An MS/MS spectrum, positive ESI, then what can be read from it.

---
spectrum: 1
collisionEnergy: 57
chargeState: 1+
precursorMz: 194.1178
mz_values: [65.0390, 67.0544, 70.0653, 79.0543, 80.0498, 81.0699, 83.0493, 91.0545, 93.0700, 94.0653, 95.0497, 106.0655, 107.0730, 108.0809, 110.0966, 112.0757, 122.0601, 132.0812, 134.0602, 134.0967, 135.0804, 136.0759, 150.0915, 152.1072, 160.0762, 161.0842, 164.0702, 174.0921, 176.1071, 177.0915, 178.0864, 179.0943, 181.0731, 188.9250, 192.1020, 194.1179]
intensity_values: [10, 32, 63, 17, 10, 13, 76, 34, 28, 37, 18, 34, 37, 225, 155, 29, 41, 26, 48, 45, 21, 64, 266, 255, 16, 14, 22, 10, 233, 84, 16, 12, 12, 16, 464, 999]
label: [null, "C5H7+", "C4H8N+", null, null, null, "C5H7O+", "C7H7+", "C7H9+", "C6H8N+", null, "C7H8N+ (loss of C4H8O2)", null, "C7H10N+ (loss of C4H6O2)", "C7H12N+ (loss of C4H4O2)", "C6H10NO+ (loss of C5H6O)", "C7H8NO+ (loss of C4H8O)", "C9H10N+ (loss of C2H6O2)", "C8H8NO+ (loss of C3H8O)", "C9H12N+ (loss of C2H4O2)", "C9H11O+ (loss of C2H5NO)", "C8H10NO+ (loss of C3H6O)", "C9H12NO+ (loss of C2H4O)", "C9H14NO+ (loss of C2H2O)", null, null, "C9H10NO2+ (loss of C2H6)", null, "C11H14NO+ (loss of H2O)", "C11H13O2+ (loss of NH3)", null, null, null, null, null, "C11H16NO2+ (precursor)"]
Result: C11H16NO2+; most likely C11H15NO2 as [M+H]+. No structure assigned. (p = 0.91). RT = 67 s.
Candidates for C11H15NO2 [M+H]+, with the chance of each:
  0.49 CC(=O)C1=C(C)NC(C)=C(C(C)=O)C1
  0.04 1-(5-acetyl-4,6-dimethyl-1,4-dihydropyridin-3-yl)ethanone, CC(=O)C1=CNC(C)=C(C(C)=O)C1C
  0.03 7,7-dimethyl-3,4,6,8-tetrahydro-1H-quinoline-2,5-dione, CC1(C)CC(=O)C2=C(C1)NC(=O)CC2
  0.44 other

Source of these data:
Source given for the study: Eggerthella lenta
Acquired on: Thermo Q Exactive HF hybrid Orbitrap
Run details: material: Bacterial culture supernatant; sample: R_2243_TP4i_3; chromatography: HILIC; ACQUITY UPLC BEH Amide (150 x 2.1mm,1.7um); arg group: R; strain: 2243
Title: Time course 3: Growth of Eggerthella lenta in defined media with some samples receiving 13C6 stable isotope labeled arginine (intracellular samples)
